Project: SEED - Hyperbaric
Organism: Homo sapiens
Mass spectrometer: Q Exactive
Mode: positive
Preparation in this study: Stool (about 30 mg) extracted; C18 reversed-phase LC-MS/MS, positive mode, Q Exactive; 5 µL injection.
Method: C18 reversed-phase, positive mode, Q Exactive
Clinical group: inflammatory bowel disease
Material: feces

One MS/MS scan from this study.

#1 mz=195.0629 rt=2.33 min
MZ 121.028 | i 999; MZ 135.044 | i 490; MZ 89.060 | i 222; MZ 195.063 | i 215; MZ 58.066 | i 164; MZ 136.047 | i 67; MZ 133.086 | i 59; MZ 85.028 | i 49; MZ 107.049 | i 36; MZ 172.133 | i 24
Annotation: C8H12NaO4+; most likely C8H12O4 as [M+Na]+. No structure assigned. Estimated probability 0.70.
Assigned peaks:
85.028 C4H5O2+
89.060 C4H9O2+
121.028 C7H5O2+ (CH7NaO2 lost)
135.044 C8H7O2+ (H5NaO2 lost)
195.063 C8H12NaO4+ (precursor)
Chance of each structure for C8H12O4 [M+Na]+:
Ethyl 2,4-dioxohexanoate, CCOC(=O)C(=O)CC(=O)CC: 0.17
Methacrolein diacetate, C=C(C)C(OC(C)=O)OC(C)=O: 0.04
something else: 0.79
